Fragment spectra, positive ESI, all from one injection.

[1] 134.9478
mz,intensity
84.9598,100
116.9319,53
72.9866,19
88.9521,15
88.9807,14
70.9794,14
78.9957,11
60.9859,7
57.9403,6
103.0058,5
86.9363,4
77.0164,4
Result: Reads as inorganic or metal-containing ion. RT = 24.6 min

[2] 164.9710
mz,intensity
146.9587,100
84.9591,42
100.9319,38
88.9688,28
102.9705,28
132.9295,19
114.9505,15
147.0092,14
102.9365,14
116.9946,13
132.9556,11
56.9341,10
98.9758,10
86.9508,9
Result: Reads as inorganic or metal-containing ion. RT = 24.2 min

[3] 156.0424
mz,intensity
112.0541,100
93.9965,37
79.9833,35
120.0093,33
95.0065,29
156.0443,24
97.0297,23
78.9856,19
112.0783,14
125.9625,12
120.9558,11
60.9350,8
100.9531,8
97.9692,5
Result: Ion formula probably C3H11NO4P+. Some main peaks are unassigned, so the spectrum may be mixed. RT = 24.4 min

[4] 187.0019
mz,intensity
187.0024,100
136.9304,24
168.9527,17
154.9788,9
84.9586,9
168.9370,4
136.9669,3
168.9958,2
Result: Reads as inorganic or metal-containing ion. RT = 24.5 min

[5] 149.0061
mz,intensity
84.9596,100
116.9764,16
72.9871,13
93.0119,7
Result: Reads as inorganic or metal-containing ion. RT = 24.4 min

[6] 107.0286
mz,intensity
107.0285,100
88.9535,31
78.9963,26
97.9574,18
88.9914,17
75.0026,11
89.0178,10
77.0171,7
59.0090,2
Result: Losses from the precursor: H2O to 89.0178, C2H4 to 78.9963, CH2O to 77.0171, CH4O to 75.0026. RT = 24.2 min

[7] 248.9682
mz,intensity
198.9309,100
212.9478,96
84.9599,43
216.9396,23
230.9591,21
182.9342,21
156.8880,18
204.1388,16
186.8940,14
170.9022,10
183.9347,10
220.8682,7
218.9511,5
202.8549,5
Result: Reads as inorganic or metal-containing ion. RT = 24.5 min

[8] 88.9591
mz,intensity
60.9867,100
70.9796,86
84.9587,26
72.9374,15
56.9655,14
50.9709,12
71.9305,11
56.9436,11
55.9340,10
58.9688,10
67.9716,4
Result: Reads as inorganic or metal-containing ion. RT = 24.4 min

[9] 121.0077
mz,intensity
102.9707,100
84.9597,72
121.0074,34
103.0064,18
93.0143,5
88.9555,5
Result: Reads as inorganic or metal-containing ion. RT = 24.5 min

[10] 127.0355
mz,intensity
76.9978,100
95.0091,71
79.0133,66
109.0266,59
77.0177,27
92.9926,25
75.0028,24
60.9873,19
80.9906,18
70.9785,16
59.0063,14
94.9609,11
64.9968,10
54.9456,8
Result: Probably not a sample metabolite as such: magnesium adduct ion, MgC3H7N2O2+. RT = 24.3 min

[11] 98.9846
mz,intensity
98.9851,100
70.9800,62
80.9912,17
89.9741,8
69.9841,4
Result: Reads as inorganic or metal-containing ion. A better scan would help confirm this. RT = 24.2 min

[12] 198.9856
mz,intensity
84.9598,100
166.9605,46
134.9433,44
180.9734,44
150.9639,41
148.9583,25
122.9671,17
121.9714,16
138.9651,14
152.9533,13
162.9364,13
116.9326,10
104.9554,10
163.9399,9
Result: Reads as inorganic or metal-containing ion. RT = 24.5 min

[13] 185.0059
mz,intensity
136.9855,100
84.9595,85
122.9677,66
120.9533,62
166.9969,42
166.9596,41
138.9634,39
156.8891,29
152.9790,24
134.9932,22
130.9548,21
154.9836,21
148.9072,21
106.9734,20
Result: Reads as inorganic or metal-containing ion. RT = 24.4 min

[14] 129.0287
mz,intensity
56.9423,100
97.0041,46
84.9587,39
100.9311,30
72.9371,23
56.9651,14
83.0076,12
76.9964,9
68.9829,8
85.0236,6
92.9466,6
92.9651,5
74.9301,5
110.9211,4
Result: Reads as inorganic or metal-containing ion. A better scan would help confirm this. RT = 24.2 min

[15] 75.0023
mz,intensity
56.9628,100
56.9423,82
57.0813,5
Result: Reads as inorganic or metal-containing ion. A better scan would help confirm this. RT = 24.3 min

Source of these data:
MS platform: 6545 Q-TOF LC/MS
Run type: blank
Dataset: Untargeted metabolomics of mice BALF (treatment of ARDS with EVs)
